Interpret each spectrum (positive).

{"Spectrum": "F1", "ChargeState": "1+", "Pepmass": 456.2596, "ions": [[93.070,34,"C7H9+"],[95.049,55,"C6H7O+"],[95.086,34,"C7H11+"],[99.044,100,"C5H7O2+"],[107.086,34,"C8H11+"],[109.065,63,"C7H9O+"],[111.080,31,"C7H11O+"],[119.086,30,"C9H11+"],[123.080,46],[125.060,48],[127.075,30],[135.080,37],[139.075,37],[149.096,42],[151.076,38],[153.091,42],[165.091,69],[167.107,50],[175.112,30,"C12H15O+"],[181.086,30,"C10H13O3+"],[183.102,98],[195.102,36,"C11H15O3+"],[209.117,39,"C12H17O3+"],[221.117,36,"C13H17O3+"],[239.127,41,"C13H19O4+"],[385.202,48,"C23H29O5+ loss of H9NO3"],[403.211,82,"C23H31O6+ loss of 2 H2O + NH3"],[421.224,75]]}
Assignment: C23H38NO8+; most likely C23H34O8 as [M+NH4]+. No structure assigned. RT 424 s.

{"Spectrum": "F2", "ChargeState": "1+", "Pepmass": 337.1648, "ions": [[85.065,41,"C5H9O+"],[93.070,50,"C7H9+"],[95.049,47,"C6H7O+"],[95.086,56,"C7H11+"],[99.044,100,"C5H7O2+"],[107.086,60,"C8H11+"],[109.065,80,"C7H9O+"],[111.080,44,"C7H11O+"],[119.086,44,"C9H11+"],[123.080,74],[125.060,72],[125.096,39],[133.101,47],[135.080,53],[145.101,39],[149.096,50],[151.076,46],[153.091,62],[165.091,46],[175.112,41,"C12H15O+ loss of C6H10O5"],[191.107,40,"C12H15O2+ loss of C6H10O4"],[209.117,92,"C12H17O3+ loss of C6H8O3"],[221.117,57,"C13H17O3+ loss of C5H8O3"],[301.143,46,"C18H21O4+ loss of 2 H2O"],[301.180,51],[319.154,78,"C18H23O5+ loss of H2O"],[319.190,61],[337.164,44,"precursor"]]}
Assignment: Ion formula C18H25O6+; adduct and structure open. This scan alone may not settle the call. RT 428 s.

{"Spectrum": "F3", "ChargeState": "1+", "Pepmass": 321.2062, "ions": [[85.065,90,"C5H9O+"],[93.070,69,"C7H9+"],[95.049,48,"C6H7O+"],[95.086,52,"C7H11+"],[99.044,84,"C5H7O2+"],[105.070,45,"C8H9+"],[107.086,52,"C8H11+"],[109.065,85,"C7H9O+"],[111.080,49,"C7H11O+"],[119.086,46,"C9H11+"],[121.065,43],[123.080,62],[133.101,62],[135.080,70],[145.101,57],[151.075,58],[159.117,41,"C12H15+ loss of C7H14O4"],[161.096,47,"C11H13O+ loss of C8H16O3"],[163.112,46,"C11H15O+ loss of C8H14O3"],[165.091,39],[175.112,45,"C12H15O+ loss of C7H14O3"],[195.138,48,"C12H19O2+ loss of C7H10O2"],[221.154,65,"C14H21O2+ loss of C5H8O2"],[239.164,92,"C14H23O3+ loss of C5H6O"],[285.184,53],[303.158,53],[303.194,100],[321.205,89,"precursor"]]}
Assignment: Ion formula C19H29O4+; adduct and structure open. RT 436 s.

{"Spectrum": "F4", "ChargeState": "1+", "Pepmass": 470.2754, "ions": [[85.065,23,"C5H9O+"],[93.070,24,"C7H9+"],[95.049,31,"C6H7O+"],[95.086,22,"C7H11+"],[99.044,65,"C5H7O2+"],[107.086,23,"C8H11+"],[109.065,40,"C7H9O+"],[119.086,20,"C9H11+"],[123.080,32],[125.060,31],[127.075,24],[133.101,19],[135.080,27],[139.075,20],[149.096,28],[151.075,27],[153.091,28],[165.091,53],[167.107,35],[175.112,20,"C12H15O+"],[181.086,18,"C10H13O3+"],[183.102,100],[191.107,19,"C12H15O2+"],[195.102,22,"C11H15O3+"],[209.117,35,"C12H17O3+"],[253.143,27,"C14H21O4+"],[417.228,35,"C24H33O6+ loss of 2 H2O + NH3"],[435.243,28]]}
Assignment: C24H40NO8+; most likely C24H36O8 as [M+NH4]+. No structure assigned. RT 437 s.

{"Spectrum": "F5", "Pepmass": 267.1593, "ions": [[85.065,30,"C5H9O+ loss of C10H14O3"],[93.070,20,"C7H9+ loss of C8H14O4"],[99.044,61,"C5H7O2+ loss of C10H16O2"],[107.086,19,"C8H11+ loss of C7H12O4"],[109.065,25,"C7H9O+ loss of C8H14O3"],[115.039,24,"C5H7O3+ loss of C10H16O"],[123.080,20],[131.086,16,"C10H11+ loss of C5H12O4"],[135.080,33],[145.101,18],[149.096,19],[157.101,17,"C12H13+ loss of C3H10O4"],[163.112,16,"C11H15O+ loss of C4H8O3"],[167.107,16],[171.117,21,"C13H15+ loss of C2H8O4"],[173.096,17,"C12H13O+ loss of C3H10O3"],[175.112,19,"C12H15O+ loss of C3H8O3"],[177.091,19,"C11H13O2+ loss of C4H10O2"],[189.127,30,"C13H17O+ loss of C2H6O3"],[191.107,32,"C12H15O2+ loss of C3H8O2"],[193.068,100],[205.122,38,"C13H17O2+ loss of C2H6O2"],[209.117,25,"C12H17O3+ loss of C3H6O"],[223.133,28,"C13H19O3+ loss of C2H4O"],[231.138,61,"C15H19O2+ loss of 2 H2O"],[249.130,22],[249.149,46,"C15H21O3+ loss of H2O"],[267.163,18]]}
Assignment: Ion formula C15H23O4+; adduct and structure open. RT 438 s.

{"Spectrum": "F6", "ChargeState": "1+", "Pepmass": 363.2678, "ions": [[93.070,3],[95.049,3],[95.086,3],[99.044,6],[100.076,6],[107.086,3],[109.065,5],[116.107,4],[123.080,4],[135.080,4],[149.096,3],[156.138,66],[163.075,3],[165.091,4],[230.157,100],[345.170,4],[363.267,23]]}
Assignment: By mass alone: 156.138 C9H18NO+, 109.065 C7H9O+, 100.076 C5H10NO+, 99.044 C5H7O2+. RT 441 s.

{"Spectrum": "F7", "ChargeState": "1+", "Pepmass": 470.2753, "ions": [[85.065,17,"C5H9O+"],[93.070,20,"C7H9+"],[95.049,25,"C6H7O+"],[95.086,20,"C7H11+"],[99.044,51,"C5H7O2+"],[107.086,21,"C8H11+"],[109.065,35,"C7H9O+"],[119.086,18,"C9H11+"],[121.101,16],[123.080,27],[125.060,26],[127.075,17],[133.101,17],[135.080,21],[137.096,15],[139.075,17],[149.096,23],[151.075,20],[151.112,15,"C10H15O+"],[153.091,29],[165.091,46],[167.107,26],[183.102,100],[195.102,18,"C11H15O3+"],[209.117,31,"C12H17O3+"],[253.143,25,"C14H21O4+"],[417.227,25,"C24H33O6+ loss of 2 H2O + NH3"],[435.240,23]]}
Assignment: C24H40NO8+; most likely C24H36O8 as [M+NH4]+. No structure assigned. RT 443 s.

{"Spectrum": "F8", "ChargeState": "1+", "Pepmass": 456.2596, "ions": [[85.065,33,"C5H9O+"],[93.070,32,"C7H9+"],[95.049,45,"C6H7O+"],[95.086,32,"C7H11+"],[99.044,100,"C5H7O2+"],[107.086,35,"C8H11+"],[109.065,65,"C7H9O+"],[111.080,30,"C7H11O+"],[119.086,30,"C9H11+"],[121.101,30],[123.080,47],[125.060,45],[127.075,32],[133.101,31],[135.080,38],[139.075,39],[149.096,46],[151.076,36],[153.091,48],[165.091,67],[167.107,55],[179.107,33,"C11H15O2+"],[183.102,98],[195.102,42,"C11H15O3+"],[209.117,45,"C12H17O3+"],[221.117,34,"C13H17O3+"],[403.211,53,"C23H31O6+ loss of 2 H2O + NH3"],[421.220,62]]}
Assignment: C23H38NO8+; most likely C23H34O8 as [M+NH4]+. No structure assigned. RT 447 s.

{"Spectrum": "F9", "ChargeState": "1+", "Pepmass": 442.2441, "ions": [[93.070,17,"C7H9+"],[95.049,20,"C6H7O+"],[95.086,18,"C7H11+"],[97.065,17,"C6H9O+"],[99.044,51,"C5H7O2+"],[107.086,18,"C8H11+"],[109.065,27,"C7H9O+"],[111.080,17,"C7H11O+"],[119.086,19,"C9H11+"],[123.080,30],[125.060,22],[125.096,17],[127.075,16],[135.080,17],[149.096,26],[151.075,18],[153.091,19],[165.091,46],[167.107,41],[179.107,18,"C11H15O2+"],[183.102,100],[195.102,17,"C11H15O3+"],[207.102,28,"C12H15O3+"],[207.138,18,"C13H19O2+"],[209.117,23,"C12H17O3+"],[225.148,58,"C13H21O3+"],[389.232,22],[407.205,27]]}
Assignment: Ion formula probably C22H36NO8+. RT 447 s.

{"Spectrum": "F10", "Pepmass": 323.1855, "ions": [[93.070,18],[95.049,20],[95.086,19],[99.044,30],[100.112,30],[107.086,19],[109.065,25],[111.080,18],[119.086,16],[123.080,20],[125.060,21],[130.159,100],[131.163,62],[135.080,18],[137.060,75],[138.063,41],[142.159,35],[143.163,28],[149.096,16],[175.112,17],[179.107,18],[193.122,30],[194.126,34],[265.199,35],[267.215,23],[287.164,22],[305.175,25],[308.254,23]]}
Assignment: Mass differences fit H2O to 305.175, 2 H2O to 287.164. By mass alone: 142.159 C9H20N+, 130.159 C8H20N+, 119.086 C9H11+, 111.080 C7H11O+, 109.065 C7H9O+, 107.086 C8H11+, 100.112 C6H14N+, 99.044 C5H7O2+, 95.086 C7H11+, 95.049 C6H7O+, 93.070 C7H9+. RT 449 s.

{"Spectrum": "F11", "ChargeState": "1+", "Pepmass": 470.2757, "ions": [[85.065,22,"C5H9O+"],[93.070,24,"C7H9+"],[95.049,31,"C6H7O+"],[95.086,25,"C7H11+"],[99.044,65,"C5H7O2+"],[107.086,25,"C8H11+"],[109.065,47,"C7H9O+"],[111.081,21,"C7H11O+"],[123.080,34],[125.060,33],[127.075,21],[133.101,21],[135.081,28],[139.075,20],[149.096,30],[151.076,27],[153.091,33],[165.091,55],[167.070,21,"C9H11O3+"],[167.107,38],[183.102,100],[191.107,21,"C12H15O2+"],[195.102,24,"C11H15O3+"],[209.117,48,"C12H17O3+"],[253.143,23,"C14H21O4+"],[267.159,21,"C15H23O4+"],[417.227,34,"C24H33O6+ loss of 2 H2O + NH3"],[435.239,35,"C24H35O7+ loss of H2O + NH3"]]}
Assignment: C24H40NO8+; most likely C24H36O8 as [M+NH4]+. No structure assigned. RT 450 s.

{"Spectrum": "F12", "ChargeState": "1+", "Pepmass": 386.2541, "ions": [[93.070,18,"C7H9+"],[95.086,18,"C7H11+"],[99.044,49,"C5H7O2+"],[107.086,22,"C8H11+"],[109.065,20,"C7H9O+"],[111.080,18,"C7H11O+"],[123.080,22],[125.096,30],[135.080,17],[139.075,17],[149.096,18],[151.112,17,"C10H15O+"],[165.091,23],[167.107,24],[175.112,17,"C12H15O+"],[183.102,56],[189.127,21,"C13H17O+ loss of C7H19NO5"],[191.143,25,"C13H19O+ loss of C7H17NO5"],[195.102,17,"C11H15O3+ loss of C9H21NO3"],[209.117,21,"C12H17O3+ loss of C8H19NO3"],[215.143,21],[223.133,17,"C13H19O3+ loss of C7H17NO3"],[233.154,44],[251.164,69,"C15H23O3+ loss of C5H13NO3"],[293.174,18,"C17H25O4+ loss of C3H11NO2"],[315.195,33,"C20H27O3+ loss of H9NO3"],[333.206,77,"C20H29O4+ loss of 2 H2O + NH3"],[351.217,100,"C20H31O5+ loss of H2O + NH3"]]}
Assignment: C20H36NO6+; most likely C20H32O6 as [M+NH4]+. No structure assigned. RT 451 s.

{"Spectrum": "F13", "ChargeState": "1+", "Pepmass": 456.2596, "ions": [[85.065,29,"C5H9O+"],[93.070,29,"C7H9+"],[95.049,44,"C6H7O+"],[95.086,31,"C7H11+"],[99.044,83,"C5H7O2+"],[107.086,31,"C8H11+"],[109.065,57,"C7H9O+"],[111.080,29,"C7H11O+"],[119.086,27,"C9H11+"],[121.101,27],[123.080,40],[125.060,39],[127.075,34],[135.080,36],[139.075,31],[149.096,43],[151.076,33],[153.091,41],[165.091,62],[167.107,47],[179.107,29,"C11H15O2+"],[183.102,100],[195.102,46,"C11H15O3+"],[209.117,49,"C12H17O3+"],[221.117,33,"C13H17O3+"],[239.127,27],[403.212,49,"C23H31O6+ loss of 2 H2O + NH3"],[421.219,56]]}
Assignment: C23H38NO8+; most likely C23H34O8 as [M+NH4]+. No structure assigned. RT 453 s.

{"Spectrum": "F14", "ChargeState": "1+", "Pepmass": 267.1593, "ions": [[85.065,14,"C5H9O+ loss of C10H14O3"],[93.070,16,"C7H9+ loss of C8H14O4"],[95.049,13,"C6H7O+ loss of C9H16O3"],[95.086,13,"C7H11+ loss of C8H12O4"],[99.044,36,"C5H7O2+ loss of C10H16O2"],[107.086,15,"C8H11+ loss of C7H12O4"],[109.065,18,"C7H9O+ loss of C8H14O3"],[111.080,12,"C7H11O+ loss of C8H12O3"],[119.086,11,"C9H11+ loss of C6H12O4"],[121.101,22],[123.080,18],[133.101,12],[135.080,15],[145.101,14],[149.096,15],[171.117,18,"C13H15+ loss of C2H8O4"],[173.096,14,"C12H13O+ loss of C3H10O3"],[177.073,18],[189.127,22,"C13H17O+ loss of C2H6O3"],[191.106,24,"C12H15O2+ loss of C3H8O2"],[193.068,30],[200.156,24],[209.117,21,"C12H17O3+ loss of C3H6O"],[213.128,12,"C15H17O+ loss of 3 H2O"],[216.151,14],[231.139,32,"C15H19O2+ loss of 2 H2O"],[249.130,100],[249.149,19,"C15H21O3+ loss of H2O"]]}
Assignment: Ion formula C15H23O4+; adduct and structure open. RT 455 s.

{"Spectrum": "F15", "ChargeState": "1+", "Pepmass": 456.2596, "ions": [[93.070,30,"C7H9+"],[95.049,44,"C6H7O+"],[95.086,28,"C7H11+"],[99.044,77,"C5H7O2+"],[107.086,29,"C8H11+"],[109.065,48,"C7H9O+"],[111.080,25,"C7H11O+"],[123.080,36],[125.060,34],[127.075,24],[135.080,32],[139.075,31],[149.096,36],[151.075,31],[153.091,37],[165.091,58],[167.107,42],[179.107,25,"C11H15O2+"],[183.102,100],[195.102,39,"C11H15O3+"],[209.117,50,"C12H17O3+"],[221.117,30,"C13H17O3+"],[223.132,25,"C13H19O3+"],[239.127,29,"C13H19O4+"],[267.159,24,"C15H23O4+ loss of C8H15NO4"],[403.211,42,"C23H31O6+ loss of 2 H2O + NH3"],[403.250,30],[421.219,47]]}
Assignment: C23H38NO8+; most likely C23H34O8 as [M+NH4]+. No structure assigned. RT 459 s.

{"Spectrum": "F16", "ChargeState": "1+", "Pepmass": 309.1700, "ions": [[81.070,20,"C6H9+"],[85.065,29,"C5H9O+"],[93.070,30,"C7H9+"],[95.049,23,"C6H7O+"],[95.086,29,"C7H11+"],[99.044,42,"C5H7O2+"],[107.086,31,"C8H11+"],[109.065,47,"C7H9O+"],[111.080,24,"C7H11O+ loss of C10H14O4"],[119.086,23,"C9H11+ loss of C8H14O5"],[121.101,31],[123.080,31],[125.060,23],[125.096,19],[133.101,21],[135.080,33],[145.101,22],[149.096,21],[151.075,23],[165.037,100],[165.091,22],[167.107,19],[181.086,18,"C10H13O3+ loss of C7H12O2"],[183.048,25],[231.138,23,"C15H19O2+ loss of C2H6O3"],[273.149,28,"C17H21O3+ loss of 2 H2O"],[291.159,41,"C17H23O4+ loss of H2O"],[291.195,20]]}
Assignment: Ion formula C17H25O5+; adduct and structure open. RT 462 s.

{"Spectrum": "F17", "ChargeState": "1+", "Pepmass": 470.2757, "ions": [[85.065,25,"C5H9O+"],[93.070,27,"C7H9+"],[95.049,30,"C6H7O+"],[95.086,30,"C7H11+"],[99.044,81,"C5H7O2+"],[107.086,31,"C8H11+"],[109.065,51,"C7H9O+"],[121.101,25],[123.080,39],[125.060,34],[125.096,29],[127.075,23],[133.101,27],[135.080,31],[149.096,34],[151.075,25],[151.112,23,"C10H15O+"],[153.091,37],[165.091,57],[167.107,39],[175.112,24,"C12H15O+"],[183.102,100],[195.102,29,"C11H15O3+"],[209.117,59,"C12H17O3+"],[253.143,44,"C14H21O4+"],[267.159,26,"C15H23O4+"],[417.227,37,"C24H33O6+ loss of 2 H2O + NH3"],[435.238,40,"C24H35O7+ loss of H2O + NH3"]]}
Assignment: C24H40NO8+; most likely C24H36O8 as [M+NH4]+. No structure assigned. RT 462 s.

{"Spectrum": "F18", "ChargeState": "1+", "Pepmass": 456.2596, "ions": [[93.070,36,"C7H9+"],[95.049,46,"C6H7O+"],[95.086,30,"C7H11+"],[99.044,86,"C5H7O2+"],[107.086,30,"C8H11+"],[109.065,51,"C7H9O+"],[111.080,29,"C7H11O+"],[121.101,27],[123.080,41],[125.060,38],[133.101,31],[135.080,34],[139.075,32],[149.096,37],[151.076,36],[153.091,36],[165.091,57],[167.107,47],[179.107,29,"C11H15O2+"],[183.102,98],[191.107,27,"C12H15O2+"],[195.102,43,"C11H15O3+"],[209.117,97,"C12H17O3+"],[221.117,35,"C13H17O3+"],[239.127,29,"C13H19O4+"],[385.238,39],[403.248,100],[421.221,44,"C23H33O7+ loss of H2O + NH3"]]}
Assignment: C23H38NO8+; most likely C23H34O8 as [M+NH4]+. No structure assigned. RT 466 s.

{"Spectrum": "F19", "ChargeState": "1+", "Pepmass": 470.2755, "ions": [[85.065,23,"C5H9O+"],[93.070,22,"C7H9+"],[95.049,27,"C6H7O+"],[95.086,23,"C7H11+"],[99.044,60,"C5H7O2+"],[107.086,26,"C8H11+"],[109.065,36,"C7H9O+"],[111.080,20,"C7H11O+"],[121.101,21],[123.080,30],[125.060,28],[125.096,25],[133.101,20],[135.080,24],[149.096,25],[151.075,21],[153.091,36],[165.091,50],[167.107,33],[175.112,19,"C12H15O+"],[183.102,100],[195.102,19,"C11H15O3+"],[209.117,44,"C12H17O3+"],[235.133,21,"C14H19O3+"],[253.143,37,"C14H21O4+"],[267.159,20,"C15H23O4+"],[417.227,27,"C24H33O6+ loss of 2 H2O + NH3"],[435.235,27]]}
Assignment: C24H40NO8+; most likely C24H36O8 as [M+NH4]+. No structure assigned. RT 468 s.

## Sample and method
Source given for the study: environmental samples
Instrument: Q Exactive
Study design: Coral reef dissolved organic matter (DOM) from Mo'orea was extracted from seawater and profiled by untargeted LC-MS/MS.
Material: seawater DOM (PPL extract)
Setting: coral reef, Mo'orea
Method: Q Exactive LC-MS/MS, PPL extract
Data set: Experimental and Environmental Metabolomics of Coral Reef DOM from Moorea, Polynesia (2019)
